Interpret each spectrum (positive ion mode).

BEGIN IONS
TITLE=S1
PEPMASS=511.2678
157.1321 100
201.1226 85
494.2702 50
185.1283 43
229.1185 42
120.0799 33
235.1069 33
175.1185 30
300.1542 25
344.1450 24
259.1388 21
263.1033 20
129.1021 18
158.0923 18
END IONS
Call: Unassigned. Eluted at 4.3 min.

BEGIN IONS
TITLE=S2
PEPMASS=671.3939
358.1956 100
227.1016 39
199.1070 31 C9H15N2O3+
459.2422 27
213.1594 26 C11H21N2O2+
185.1632 25 C10H21N2O+
243.1325 24
215.1390 17 C10H19N2O3+
314.2027 14
129.1026 14
359.1980 13
201.1216 10 C9H17N2O3+
200.1092 9
261.1457 9
END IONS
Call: Ion C31H55N6O10+, likely [M+H]+ of C31H54N6O10; structure open. Eluted at 4.3 min.

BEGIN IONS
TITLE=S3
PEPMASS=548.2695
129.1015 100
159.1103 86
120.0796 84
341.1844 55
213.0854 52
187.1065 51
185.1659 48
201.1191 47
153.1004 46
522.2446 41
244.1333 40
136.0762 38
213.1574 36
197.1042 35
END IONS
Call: Unknown. Eluted at 4.3 min.

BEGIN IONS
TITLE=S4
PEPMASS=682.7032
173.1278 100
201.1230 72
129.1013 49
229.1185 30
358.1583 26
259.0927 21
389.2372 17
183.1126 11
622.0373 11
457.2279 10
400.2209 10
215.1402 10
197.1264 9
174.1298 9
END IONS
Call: Unassigned. Eluted at 4.4 min.

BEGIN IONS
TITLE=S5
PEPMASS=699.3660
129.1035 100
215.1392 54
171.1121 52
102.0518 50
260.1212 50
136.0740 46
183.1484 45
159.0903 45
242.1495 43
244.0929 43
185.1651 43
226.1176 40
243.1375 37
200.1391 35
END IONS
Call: No annotation. Eluted at 4.6 min.

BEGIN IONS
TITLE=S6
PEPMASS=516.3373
143.1172 100 C7H15N2O+
171.1118 55 C8H15N2O2+
233.1477 54 C10H21N2O4+
187.1428 48 C9H19N2O2+
120.0806 46
215.1400 45
110.0712 34 C5H8N3+
129.1020 29
284.1953 25 C14H26N3O3+
346.2360 22
385.2411 21 C18H33N4O5+
169.1350 21
272.1659 21 C17H22NO2+
136.0746 19 C8H10NO+
END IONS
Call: Ion C24H46N5O7+, likely [M+H]+ of C24H45N5O7; structure open. Class: Carboxylic acids and derivatives. A better scan would help confirm this. Eluted at 4.8 min.

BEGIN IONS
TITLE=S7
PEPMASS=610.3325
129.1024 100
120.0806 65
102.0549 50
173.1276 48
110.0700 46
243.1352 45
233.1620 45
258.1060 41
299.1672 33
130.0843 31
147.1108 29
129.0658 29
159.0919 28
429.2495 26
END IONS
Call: By mass alone: 147.1108 C6H15N2O2+, 102.0549 C4H8NO2+. Eluted at 5.0 min.

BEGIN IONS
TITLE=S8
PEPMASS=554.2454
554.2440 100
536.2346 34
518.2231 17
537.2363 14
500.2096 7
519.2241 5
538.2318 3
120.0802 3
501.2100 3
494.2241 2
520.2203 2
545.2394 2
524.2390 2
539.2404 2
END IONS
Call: Mass differences fit H2O to 536.2346, 2 H2O to 518.2231, 3 H2O to 500.2096. Eluted at 5.1 min.

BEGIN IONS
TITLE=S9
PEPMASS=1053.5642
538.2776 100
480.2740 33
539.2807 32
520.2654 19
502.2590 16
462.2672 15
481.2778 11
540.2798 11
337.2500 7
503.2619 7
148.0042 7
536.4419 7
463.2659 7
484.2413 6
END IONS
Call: The ion is C52H90N2NaO14S2+. Some main peaks are unassigned, so the spectrum may be mixed. Eluted at 5.2 min.

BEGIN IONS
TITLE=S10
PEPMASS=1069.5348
997.4904 100
500.2118 86
538.2845 64
979.4810 60
518.2255 60
998.4941 58
980.4913 52 C49H83KNO12S2+
999.5060 46
536.2426 44
1015.4951 43 C48H84KN2O14S2+
480.2750 35
501.2151 32
643.2324 29
463.2800 28
END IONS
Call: Best ion formula, uncertain: C52H90KN2O14S2+. Another ion of the same compound would help confirm this. Eluted at 5.2 min.

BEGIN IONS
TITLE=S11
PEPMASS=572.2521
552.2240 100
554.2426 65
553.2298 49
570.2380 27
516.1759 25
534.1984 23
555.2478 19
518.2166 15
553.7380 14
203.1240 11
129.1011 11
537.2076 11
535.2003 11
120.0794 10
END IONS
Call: Mass differences fit H2O to 554.2426, 3 H2O to 518.2166. Formula candidates: C36H34N3O4+ (score 0.09, explains 70%). Eluted at 5.3 min.

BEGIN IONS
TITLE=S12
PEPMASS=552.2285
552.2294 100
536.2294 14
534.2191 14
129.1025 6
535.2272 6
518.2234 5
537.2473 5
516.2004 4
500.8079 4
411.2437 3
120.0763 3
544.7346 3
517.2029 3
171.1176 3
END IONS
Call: Mass differences fit H2O to 534.2191. Formula candidates: C30H32F2N3O5+ (score 0.25, explains 70%). Eluted at 5.3 min.

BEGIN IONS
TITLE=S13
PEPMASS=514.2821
126.0216 100 C2H8NO3S+
335.2365 78
353.2469 77
478.2607 48 C26H40NO5S+
317.2247 44
460.2526 43 C26H38NO4S+
496.2726 30 C26H42NO6S+
227.1434 23
157.1015 21 C12H13+
354.2497 21
208.0636 21 C7H14NO4S+
120.0796 19
371.2566 18
241.1595 18
END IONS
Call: Tentatively 7-oxo-taurodeoxycholate, CC(CCC(=O)NCCS(=O)(=O)O)C1CCC2C3C(=O)CC4CC(O)CCC4(C)C3CC(O)C12C (C26H43NO7S, [M+H]+). Eluted at 5.4 min.
Candidates for C26H43NO7S [M+H]+, with the chance of each: 7-oxo-taurodeoxycholate, CC(CCC(=O)NCCS(=O)(=O)O)C1CCC2C3C(=O)CC4CC(O)CCC4(C)C3CC(O)C12C: 0.68; something else: 0.32

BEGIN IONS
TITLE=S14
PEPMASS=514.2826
126.0216 100 C2H8NO3S+
335.2347 93 C24H31O+
353.2470 93
478.2615 54 C26H40NO5S+
336.2416 43
460.2501 39 C26H38NO4S+
317.2232 38 C24H29+
371.2582 37
496.2727 35 C26H42NO6S+
208.0619 30
479.2650 25
173.1327 23 C13H17+
159.1154 22 C12H15+
199.1474 22 C15H19+
END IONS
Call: Tentatively 7-oxo-taurodeoxycholate, CC(CCC(=O)NCCS(=O)(=O)O)C1CCC2C3C(=O)CC4CC(O)CCC4(C)C3CC(O)C12C (C26H43NO7S, [M+H]+). Eluted at 5.4 min.
Candidates for C26H43NO7S [M+H]+, with the chance of each: 7-oxo-taurodeoxycholate, CC(CCC(=O)NCCS(=O)(=O)O)C1CCC2C3C(=O)CC4CC(O)CCC4(C)C3CC(O)C12C: 0.66; something else: 0.34

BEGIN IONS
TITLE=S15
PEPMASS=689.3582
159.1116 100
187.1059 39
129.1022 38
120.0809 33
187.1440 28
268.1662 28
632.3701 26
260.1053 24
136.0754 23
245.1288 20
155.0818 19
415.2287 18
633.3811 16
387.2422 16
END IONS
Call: Unassigned. Eluted at 5.5 min.

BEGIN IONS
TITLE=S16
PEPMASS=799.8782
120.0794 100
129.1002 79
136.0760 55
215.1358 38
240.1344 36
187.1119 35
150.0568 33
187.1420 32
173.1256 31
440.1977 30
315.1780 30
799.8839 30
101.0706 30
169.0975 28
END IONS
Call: By mass alone: 101.0706 C4H9N2O+. Eluted at 5.5 min.

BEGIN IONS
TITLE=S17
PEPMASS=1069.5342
462.2642 100
500.2148 95
554.2463 86
1051.5201 71 C52H88KN2O13S2+
961.4758 63
538.2812 61
1033.5118 54 C52H86KN2O12S2+
1052.5206 45 C52H87KNO14S2+
1015.4927 40 C48H84KN2O14S2+
480.2743 38
463.2699 35
518.2211 34
962.4700 33
1034.5157 29 C52H85KNO13S2+
END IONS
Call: Best ion formula, uncertain: C52H90KN2O14S2+. Another ion of the same compound would help confirm this. Eluted at 5.8 min.

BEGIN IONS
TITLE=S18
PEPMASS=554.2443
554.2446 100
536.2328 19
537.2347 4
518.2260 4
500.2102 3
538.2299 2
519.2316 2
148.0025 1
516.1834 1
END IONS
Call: Mass differences fit H2O to 536.2328, 2 H2O to 518.2260, 3 H2O to 500.2102. Formula candidates: C34H37NO4P+ (score 0.83, explains 91%). Eluted at 5.8 min.

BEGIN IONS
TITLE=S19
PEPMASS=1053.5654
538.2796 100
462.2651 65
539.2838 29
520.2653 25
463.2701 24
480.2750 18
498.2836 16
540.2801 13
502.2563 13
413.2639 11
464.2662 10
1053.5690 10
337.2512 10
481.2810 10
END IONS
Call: The ion is C52H90N2NaO14S2+. Some main peaks are unassigned, so the spectrum may be mixed. Eluted at 5.8 min.

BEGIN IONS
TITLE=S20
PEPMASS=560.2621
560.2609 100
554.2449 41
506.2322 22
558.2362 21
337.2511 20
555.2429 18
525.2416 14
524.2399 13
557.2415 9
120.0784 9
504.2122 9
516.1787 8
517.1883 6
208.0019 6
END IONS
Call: Mass differences fit 2 H2O to 524.2399, 3 H2O to 506.2322. Eluted at 5.8 min.

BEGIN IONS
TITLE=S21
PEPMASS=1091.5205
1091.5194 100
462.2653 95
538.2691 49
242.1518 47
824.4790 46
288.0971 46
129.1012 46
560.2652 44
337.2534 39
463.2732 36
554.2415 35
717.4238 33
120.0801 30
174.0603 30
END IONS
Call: Best ion formula, uncertain: C52H89KN2NaO14S2+. Another ion of the same compound would help confirm this. Eluted at 5.9 min.

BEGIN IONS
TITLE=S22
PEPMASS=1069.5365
554.2458 100
462.2671 65
1051.5299 54 C52H88KN2O13S2+
463.2618 54
1033.5201 41 C52H86KN2O12S2+
961.4799 40
555.2457 37
538.2809 36
500.2049 35
560.2595 34
1052.5499 33
539.2871 29
962.4702 28
1069.5450 28 precursor
END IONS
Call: Best ion formula, uncertain: C52H90KN2O14S2+. Another ion of the same compound would help confirm this. Eluted at 5.9 min.

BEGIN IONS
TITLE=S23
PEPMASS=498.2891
355.2595 100 C24H35O2+
126.0203 96 C2H8NO3S+
337.2515 94
319.2420 77
480.2758 44 C26H42NO5S+
310.2637 40
215.1822 36 C13H27S+
199.1479 34 C15H19+
320.2393 33
237.1638 33
380.2925 32 C23H42NOS+
167.0717 30 C6H15O3S+
462.2762 30
149.1300 29 C11H17+
END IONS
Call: Best ion formula, uncertain: C26H44NO6S+. Eluted at 6.0 min.

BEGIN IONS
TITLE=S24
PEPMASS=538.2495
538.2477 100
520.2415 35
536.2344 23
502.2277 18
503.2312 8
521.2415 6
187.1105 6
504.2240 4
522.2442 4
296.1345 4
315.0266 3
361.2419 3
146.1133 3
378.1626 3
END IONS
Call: Mass differences fit H2O to 520.2415, 2 H2O to 502.2277. Formula candidates: C27H37N3NaO7+ (score 0.31, explains 77%). Eluted at 6.5 min.

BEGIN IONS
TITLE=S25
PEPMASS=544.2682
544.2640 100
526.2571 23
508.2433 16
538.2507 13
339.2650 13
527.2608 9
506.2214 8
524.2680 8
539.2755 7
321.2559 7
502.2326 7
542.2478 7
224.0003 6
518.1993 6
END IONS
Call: Mass differences fit H2O to 526.2571, 2 H2O to 508.2433. Eluted at 6.6 min.

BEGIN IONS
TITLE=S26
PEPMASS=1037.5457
464.2806 100
965.4917 64
159.0909 59 C10H11N2+
544.2654 54
966.4991 54 C52H81KNO9S2+
522.2867 53
523.3005 44
502.2285 44
1037.5529 42 precursor
465.2915 41
504.2698 40
120.0798 39
129.1011 38
136.0744 38 C8H10NO+
END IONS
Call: Best ion formula, uncertain: C52H90KN2O12S2+. Another ion of the same compound would help confirm this. Eluted at 6.7 min.

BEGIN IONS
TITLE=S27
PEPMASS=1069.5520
423.3613 100 C30H47O+
424.3648 26
145.0488 26 C6H9O4+
405.3499 25 C30H45+
203.1771 17 C15H23+
217.1955 16 C16H25+
567.4012 14
127.0384 13 C6H7O3+
141.0165 12 C6H5O4+
406.3526 11
441.3746 11 C30H49O2+
189.1637 10 C14H21+
725.4139 9
136.0773 8
END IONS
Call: [M+H]+ of C54H84O21; a weak lead is Soyasaponin bg, CC1=C(O)C(=O)CC(OC2CC(C)(C)CC3C4=CCC5C6(C)CCC(OC7OC(C(=O)O)C(O)C(O)C7OC7OC(CO)C(O)C(O)C7OC7OC(C)C(O)C(O)C7O)C(C)(CO)C6CCC5(C)C4(C)CCC23C)O1 or something close to it. Eluted at 7.3 min.
Candidates for C54H84O21 [M+H]+, with the chance of each: Soyasaponin bg, CC1=C(O)C(=O)CC(OC2CC(C)(C)CC3C4=CCC5C6(C)CCC(OC7OC(C(=O)O)C(O)C(O)C7OC7OC(CO)C(O)C(O)C7OC7OC(C)C(O)C(O)C7O)C(C)(CO)C6CCC5(C)C4(C)CCC23C)O1: 0.69; something else: 0.31

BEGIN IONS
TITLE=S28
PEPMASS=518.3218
184.0727 100 C5H15NO4P+
104.1068 17 C5H14NO+
518.3217 15 precursor
124.9983 9 C2H6O4P+
335.2578 7 C21H35O3+
185.0793 6 C9H13O4+
163.0172 6
463.8802 5
166.0643 4 C12H8N+
302.9493 4
END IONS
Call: Ion C26H49NO7P+, likely [M+H]+ of C26H48NO7P; structure open. Class: Glycerophospholipids. Eluted at 8.1 min.

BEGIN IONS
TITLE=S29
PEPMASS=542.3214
184.0723 100 C5H15NO4P+
481.2314 26
104.1071 13 C5H14NO+
482.2357 9
525.3148 8
146.9797 7
94.9136 6
124.9989 6 C2H6O4P+
359.2553 6 C23H35O3+
185.0749 5
282.8952 5
417.3260 5
399.3506 5
362.4125 5
END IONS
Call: Probably LPC 20:5, C28H48NO7P, as [M+H]+. Eluted at 8.1 min.

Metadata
Species: Mus musculus
Acquired on: maXis
Preparation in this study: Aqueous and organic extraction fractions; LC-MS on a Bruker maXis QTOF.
Sample: extract: aqueous
Project: Mouse dataset
